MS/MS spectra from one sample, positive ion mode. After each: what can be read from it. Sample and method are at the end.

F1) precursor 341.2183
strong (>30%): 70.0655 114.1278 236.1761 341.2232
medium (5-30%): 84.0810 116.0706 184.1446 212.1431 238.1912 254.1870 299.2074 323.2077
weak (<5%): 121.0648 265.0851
Precursor loses H2O to 323.2077, C2H2O to 299.2074. Ranked ion formulas (unconfirmed): C16H29N4O4+, score 0.86. The first would be C16H28N4O4 as [M+H]+. Assuming C16H29N4O4+: assigned ions: 323.2077 C16H27N4O3+, 299.2074 C14H27N4O3+, 254.1870 C13H24N3O2+, 238.1912 C13H24N3O+, 236.1761 C13H22N3O+, 212.1431 C15H18N+, 184.1446 C9H18N3O+, 121.0648 C8H9O+, 116.0706 C5H10NO2+, 114.1278 C7H16N+, 84.0810 C5H10N+, 70.0655 C4H8N+. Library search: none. Retention time: 195 s.

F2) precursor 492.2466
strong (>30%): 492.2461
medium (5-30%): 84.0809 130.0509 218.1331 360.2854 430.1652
Composition C26H35N3NaO5+; not identified further. Another ion of the same compound would help confirm this. Retention time: 177 s.

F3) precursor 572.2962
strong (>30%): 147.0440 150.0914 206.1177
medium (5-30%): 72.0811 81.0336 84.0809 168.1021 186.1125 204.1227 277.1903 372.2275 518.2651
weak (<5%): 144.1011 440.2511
Precursor loses 3 H2O to 518.2651. Fragments with one fitting formula: 168.1021 C9H14NO2+, 150.0914 C9H12NO+, 84.0809 C5H10N+, 81.0336 C5H5O+, 72.0811 C4H10N+. Ranked ion formulas (unconfirmed): C30H42N3O8+, score 0.36. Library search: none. Retention time: 174 s.

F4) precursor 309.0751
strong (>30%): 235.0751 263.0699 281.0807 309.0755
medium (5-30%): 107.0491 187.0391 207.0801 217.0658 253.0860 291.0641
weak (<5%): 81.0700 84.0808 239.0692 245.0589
C18H13O5+; most likely C18H12O5 as [M+H]+. No structure assigned. (p = 0.78). Retention time: 196 s.
Peak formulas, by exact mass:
- 309.0755: C18H13O5+ (precursor)
- 281.0807: C17H13O4+ loss of CO
- 263.0699: C17H11O3+ loss of CH2O2
- 253.0860: C16H13O3+ loss of C2O2
- 245.0589: C17H9O2+ loss of CH2O2 + H2O
- 235.0751: C16H11O2+ loss of C2H2O3
- 217.0658: C16H9O+ loss of C2H4O4
- 207.0801: C15H11O+
- 187.0391: C11H7O3+
- 107.0491: C7H7O+
Possible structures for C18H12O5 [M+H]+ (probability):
- O=C1C=C(c2ccc(O)cc2)C(=O)C(O)=C1c1ccc(O)cc1 23%
- O=C1C(O)=C(c2ccc(O)cc2)C(=O)C(O)=C1c1ccccc1 17%
- Oc1ccc(-c2c(O)cc3c(oc4ccc(O)cc43)c2O)cc1 (in silico) 4%
- none of these 56%

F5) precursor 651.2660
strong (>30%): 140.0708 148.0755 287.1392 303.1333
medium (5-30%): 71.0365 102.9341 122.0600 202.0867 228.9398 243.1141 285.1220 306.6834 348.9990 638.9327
C33H39N4O10+; most likely C33H38N4O10 as [M+H]+. No structure assigned. (p = 0.79). Retention time: 187 s.
Peak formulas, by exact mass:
- 303.1333: C16H19N2O4+
- 287.1392: C16H19N2O3+
- 202.0867: C12H12NO2+
- 148.0755: C9H10NO+
- 140.0708: C7H10NO2+
- 122.0600: C7H8NO+

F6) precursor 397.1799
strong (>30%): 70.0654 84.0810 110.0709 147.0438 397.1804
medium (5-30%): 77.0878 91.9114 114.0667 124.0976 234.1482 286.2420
Fragments with one fitting formula: 110.0709 C5H8N3+, 84.0810 C5H10N+, 70.0654 C4H8N+. Possible markers: 110.0709 (histidine immonium), 84.0810 (lysine or pipecolate immonium), 70.0654 (proline immonium). Formula: undetermined. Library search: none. Retention time: 198 s.

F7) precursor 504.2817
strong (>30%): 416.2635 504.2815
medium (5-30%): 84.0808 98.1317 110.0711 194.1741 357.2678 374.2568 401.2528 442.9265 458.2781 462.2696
Precursor loses CH2O2 to 458.2781. Fragments with one fitting formula: 110.0711 C5H8N3+, 84.0808 C5H10N+. Possible markers: 110.0711 (histidine immonium). Formula: undetermined. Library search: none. Retention time: 197 s.

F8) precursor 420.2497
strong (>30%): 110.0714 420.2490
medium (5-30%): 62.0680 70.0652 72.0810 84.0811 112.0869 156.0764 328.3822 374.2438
Precursor loses CH2O2 to 374.2438. Fragments with one fitting formula: 156.0764 C6H10N3O2+, 112.0869 C5H10N3+, 110.0714 C5H8N3+, 84.0811 C5H10N+, 72.0810 C4H10N+, 70.0652 C4H8N+. Possible markers: 110.0714 (histidine immonium), 84.0811 (lysine or pipecolate immonium). Ranked ion formulas (unconfirmed): C22H34N3O5+, score 0.40. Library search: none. Retention time: 197 s.

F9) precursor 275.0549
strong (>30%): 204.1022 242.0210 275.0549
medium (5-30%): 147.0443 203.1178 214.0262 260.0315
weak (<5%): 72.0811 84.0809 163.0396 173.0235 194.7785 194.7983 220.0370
Ion formula probably C14H11O6+. (p = 0.74). Retention time: 181 s.
Peak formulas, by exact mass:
- 275.0549: C14H11O6+ (precursor)
- 260.0315: C13H8O6+•
- 147.0443: C9H7O2+
Possible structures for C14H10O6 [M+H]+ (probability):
- COc1cc(=O)c2c(C)cc(=O)c3c(O)oc(O)c1c23 10%
- COc1cc(O)c2c(c1O)C(=O)c1oc(C)cc1C2=O 6%
- 1,3,5-trihydroxy-2-methoxyxanthone, COc1c(O)cc2oc3c(O)cccc3c(=O)c2c1O 4%
- none of these 80%

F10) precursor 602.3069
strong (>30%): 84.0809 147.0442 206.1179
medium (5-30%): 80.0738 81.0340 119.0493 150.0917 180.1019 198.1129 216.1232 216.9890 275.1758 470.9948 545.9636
Fragments with one fitting formula: 150.0917 C9H12NO+, 84.0809 C5H10N+, 81.0340 C5H5O+. Possible markers: 84.0809 (lysine or pipecolate immonium). Ranked ion formulas (unconfirmed): C31H44N3O9+, score 0.35. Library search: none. Retention time: 171 s.

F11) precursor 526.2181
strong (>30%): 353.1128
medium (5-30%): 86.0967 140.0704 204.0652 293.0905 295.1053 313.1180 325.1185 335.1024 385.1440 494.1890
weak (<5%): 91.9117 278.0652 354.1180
Ion formula probably C27H32N3O8+. (p = 0.51). Retention time: 198 s.
Peak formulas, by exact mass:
- 385.1440: C25H21O4+
- 353.1128: C19H17N2O5+
- 335.1024: C19H15N2O4+
- 325.1185: C18H17N2O4+
- 313.1180: C17H17N2O4+
- 278.0652: C13H12NO6+
- 204.0652: C11H10NO3+
- 140.0704: C7H10NO2+
- 86.0967: C5H12N+

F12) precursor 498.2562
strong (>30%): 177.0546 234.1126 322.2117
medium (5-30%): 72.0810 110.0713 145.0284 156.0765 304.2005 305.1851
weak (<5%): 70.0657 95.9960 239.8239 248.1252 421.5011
Fragments with one fitting formula: 156.0765 C6H10N3O2+, 110.0713 C5H8N3+, 72.0810 C4H10N+. Possible markers: 110.0713 (histidine immonium). Formula: undetermined. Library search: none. Retention time: 188 s.

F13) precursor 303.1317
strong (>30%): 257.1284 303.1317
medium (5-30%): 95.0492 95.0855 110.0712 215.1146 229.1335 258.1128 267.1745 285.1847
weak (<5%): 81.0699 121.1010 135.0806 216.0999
Fragments with one fitting formula: 135.0806 C9H11O+, 121.1010 C9H13+, 110.0712 C5H8N3+, 95.0855 C7H11+, 95.0492 C6H7O+, 81.0699 C6H9+. Formula: undetermined. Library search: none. Retention time: 202 s.

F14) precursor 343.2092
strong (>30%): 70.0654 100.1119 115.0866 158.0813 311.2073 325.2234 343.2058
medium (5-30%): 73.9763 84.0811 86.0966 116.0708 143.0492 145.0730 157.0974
Fragments with one fitting formula: 157.0974 C7H13N2O2+, 116.0708 C5H10NO2+, 115.0866 C5H11N2O+, 100.1119 C6H14N+, 86.0966 C5H12N+, 84.0811 C5H10N+, 70.0654 C4H8N+. Possible markers: 86.0966 (leucine or isoleucine immonium), 84.0811 (lysine or pipecolate immonium), 70.0654 (proline immonium). Formula: undetermined. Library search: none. Retention time: 184 s.

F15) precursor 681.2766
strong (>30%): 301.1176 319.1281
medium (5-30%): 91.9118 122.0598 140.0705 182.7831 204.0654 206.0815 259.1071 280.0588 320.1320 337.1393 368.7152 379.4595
Fragments with one fitting formula: 140.0705 C7H10NO2+, 122.0598 C7H8NO+. Formula: undetermined. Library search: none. Retention time: 176 s.

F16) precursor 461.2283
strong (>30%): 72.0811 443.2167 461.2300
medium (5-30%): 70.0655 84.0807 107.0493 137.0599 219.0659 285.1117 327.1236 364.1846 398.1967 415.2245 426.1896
C24H33N2O7+; most likely C24H32N2O7 as [M+H]+. No structure assigned. (p = 0.89). Retention time: 171 s.
Peak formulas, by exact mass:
- 461.2300: C24H33N2O7+ (precursor)
- 443.2167: C24H31N2O6+ loss of H2O
- 426.1896: C24H28NO6+ loss of H2O + NH3
- 398.1967: C23H28NO5+ loss of CH5NO2
- 327.1236: C19H19O5+
- 285.1117: C17H17O4+
- 219.0659: C12H11O4+
- 137.0599: C8H9O2+
- 107.0493: C7H7O+
- 84.0807: C5H10N+
- 72.0811: C4H10N+
- 70.0655: C4H8N+

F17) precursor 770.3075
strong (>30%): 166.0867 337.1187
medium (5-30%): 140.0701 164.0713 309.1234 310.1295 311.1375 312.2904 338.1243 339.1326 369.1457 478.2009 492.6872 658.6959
Fragments with one fitting formula: 166.0867 C9H12NO2+. Formula: undetermined. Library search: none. Retention time: 179 s.

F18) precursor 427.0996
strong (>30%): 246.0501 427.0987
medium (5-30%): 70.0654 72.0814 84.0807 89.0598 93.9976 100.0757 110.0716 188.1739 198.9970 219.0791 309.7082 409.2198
Fragments with one fitting formula: 110.0716 C5H8N3+, 100.0757 C5H10NO+, 89.0598 C4H9O2+, 84.0807 C5H10N+, 72.0814 C4H10N+, 70.0654 C4H8N+. Possible markers: 89.0598 (polyethylene glycol unit), 84.0807 (lysine or pipecolate immonium), 70.0654 (proline immonium). Ranked ion formulas (unconfirmed): C18H15N6O7+, score 0.20. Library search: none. Retention time: 200 s.

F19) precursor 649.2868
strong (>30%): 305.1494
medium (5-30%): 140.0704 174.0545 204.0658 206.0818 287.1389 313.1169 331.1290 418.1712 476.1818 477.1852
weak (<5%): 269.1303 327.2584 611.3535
Ion formula probably C34H41N4O9+. (p = 0.61). Retention time: 203 s.
Peak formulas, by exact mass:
- 476.1818: C26H26N3O6+
- 331.1290: C17H19N2O5+
- 305.1494: C16H21N2O4+
- 287.1389: C16H19N2O3+
- 206.0818: C11H12NO3+
- 204.0658: C11H10NO3+
- 174.0545: C10H8NO2+
- 140.0704: C7H10NO2+

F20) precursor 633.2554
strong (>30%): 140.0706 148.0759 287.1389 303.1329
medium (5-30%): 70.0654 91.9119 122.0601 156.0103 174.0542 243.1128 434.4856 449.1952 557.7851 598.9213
Ion formula probably C33H37N4O9+. Another ion of the same compound would help confirm this. (p = 0.84). Retention time: 187 s.
Peak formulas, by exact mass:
- 449.1952: C27H29O6+
- 303.1329: C16H19N2O4+
- 287.1389: C16H19N2O3+
- 243.1128: C14H15N2O2+
- 174.0542: C10H8NO2+
- 148.0759: C9H10NO+
- 140.0706: C7H10NO2+
- 122.0601: C7H8NO+
- 70.0654: C4H8N+

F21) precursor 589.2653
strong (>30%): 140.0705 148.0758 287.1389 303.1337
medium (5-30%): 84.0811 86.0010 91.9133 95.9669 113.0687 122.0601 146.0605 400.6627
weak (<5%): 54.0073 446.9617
Fragments with one fitting formula: 140.0705 C7H10NO2+, 122.0601 C7H8NO+, 84.0811 C5H10N+. Ranked ion formulas (unconfirmed): C32H37N4O7+, score 0.09. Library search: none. Retention time: 187 s.

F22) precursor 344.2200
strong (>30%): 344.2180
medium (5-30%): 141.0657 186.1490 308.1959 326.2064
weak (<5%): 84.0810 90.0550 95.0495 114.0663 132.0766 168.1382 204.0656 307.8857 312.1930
Fragments with one fitting formula: 168.1382 C10H18NO+, 141.0657 C6H9N2O2+, 114.0663 C4H8N3O+, 95.0495 C6H7O+, 90.0550 C3H8NO2+, 84.0810 C5H10N+. Formula: undetermined. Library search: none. Retention time: 190 s.

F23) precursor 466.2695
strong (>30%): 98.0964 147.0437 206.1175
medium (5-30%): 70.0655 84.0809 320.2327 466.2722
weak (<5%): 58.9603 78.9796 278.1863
C27H36N3O4+; most likely C27H35N3O4 as [M+H]+. No structure assigned. (p = 0.71). Retention time: 174 s.
Peak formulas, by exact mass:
- 466.2722: C27H36N3O4+ (precursor)
- 320.2327: C18H30N3O2+
- 278.1863: C15H24N3O2+
- 206.1175: C12H16NO2+
- 147.0437: C9H7O2+
- 98.0964: C6H12N+
- 84.0809: C5H10N+
- 70.0655: C4H8N+
Possible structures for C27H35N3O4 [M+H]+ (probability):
- Cc1ccccc1-c1cnc2c(c1)C(=O)N(C(C)CO)CC(C)C(CN(C)C(=O)CC1CC1)O2 17%
- none of these 83%

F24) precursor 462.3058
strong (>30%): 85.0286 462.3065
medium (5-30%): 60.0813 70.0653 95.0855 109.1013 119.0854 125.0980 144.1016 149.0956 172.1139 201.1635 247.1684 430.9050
C23H44NO8+; most likely C23H43NO8 as [M+H]+. No structure assigned. This scan alone may not settle the call. (p = 0.82). Retention time: 199 s.
Peak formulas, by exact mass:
- 462.3065: C23H44NO8+ (precursor)
- 247.1684: C16H23O2+
- 201.1635: C15H21+
- 149.0956: C10H13O+
- 144.1016: C7H14NO2+
- 119.0854: C9H11+
- 109.1013: C8H13+
- 95.0855: C7H11+
- 85.0286: C4H5O2+
- 70.0653: C4H8N+
- 60.0813: C3H10N+

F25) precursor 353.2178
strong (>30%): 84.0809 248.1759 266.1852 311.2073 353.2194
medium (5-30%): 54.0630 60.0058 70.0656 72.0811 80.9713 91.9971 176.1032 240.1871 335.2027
Ion formula probably C17H29N4O4+. (p = 0.74). Retention time: 178 s.
Peak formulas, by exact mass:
- 353.2194: C17H29N4O4+ (precursor)
- 311.2073: C15H27N4O3+ loss of C2H2O
- 248.1759: C14H22N3O+
- 176.1032: C6H14N3O3+
- 91.9971: CH2NO4+
- 84.0809: C5H10N+
- 72.0811: C4H10N+
- 70.0656: C4H8N+

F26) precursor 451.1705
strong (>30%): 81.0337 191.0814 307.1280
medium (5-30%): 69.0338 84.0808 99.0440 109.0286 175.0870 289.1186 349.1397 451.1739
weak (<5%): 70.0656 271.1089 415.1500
Precursor loses C6H10O5 to 289.1186. Ranked ion formulas (unconfirmed): C21H27N2O9+, score 0.62. The first would be C21H26N2O9 as [M+H]+. Assuming C21H27N2O9+: fragment formulas: 349.1397 C17H21N2O6+, 307.1280 C15H19N2O5+, 289.1186 C15H17N2O4+, 191.0814 C10H11N2O2+, 175.0870 C10H11N2O+, 109.0286 C6H5O2+, 99.0440 C5H7O2+, 84.0808 C5H10N+, 81.0337 C5H5O+, 70.0656 C4H8N+, 69.0338 C4H5O+. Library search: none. Retention time: 178 s.

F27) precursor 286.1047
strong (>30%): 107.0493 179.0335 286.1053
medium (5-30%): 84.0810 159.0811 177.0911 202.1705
Ion formula probably C14H17NNaO4+. (p = 0.68). Retention time: 183 s.
Peak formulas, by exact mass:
- 286.1053: C14H17NNaO4+ (precursor)
- 179.0335: C9H7O4+
- 177.0911: C11H13O2+
- 159.0811: C11H11O+
- 107.0493: C7H7O+
- 84.0810: C5H10N+

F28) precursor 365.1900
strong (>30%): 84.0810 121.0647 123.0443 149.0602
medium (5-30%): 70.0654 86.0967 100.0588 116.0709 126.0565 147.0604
Fragments with one fitting formula: 123.0443 C7H7O2+, 121.0647 C8H9O+, 116.0709 C5H10NO2+, 86.0967 C5H12N+, 84.0810 C5H10N+, 70.0654 C4H8N+. Possible markers: 86.0967 (leucine or isoleucine immonium), 84.0810 (lysine or pipecolate immonium), 70.0654 (proline immonium). Formula: undetermined. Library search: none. Retention time: 175 s.

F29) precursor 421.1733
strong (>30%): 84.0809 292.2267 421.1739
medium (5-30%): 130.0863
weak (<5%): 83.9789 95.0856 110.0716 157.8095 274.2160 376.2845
C22H26N2NaO5+; most likely C22H26N2O5 as [M+Na]+. No structure assigned. Another ion of the same compound would help confirm this. (p = 0.89). Retention time: 194 s.
Peak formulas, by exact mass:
- 421.1739: C22H26N2NaO5+ (precursor)
- 130.0863: C6H12NO2+
- 84.0809: C5H10N+

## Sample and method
Source: Mus musculus
Mass spectrometer: Q Exactive
Material: feces
Strain: C57BL/6N
Setting: normal light:dark cycle
Treatment: vehicle (borate-buffered saline)
Method: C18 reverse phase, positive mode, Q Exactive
Latitude and longitude as deposited: 40.10 N, 107.25 W
Time: day 62
Social defeat: SD
Title: ONR Primary - Stool
Tags: GNPS, stool, sleep, metabolomics
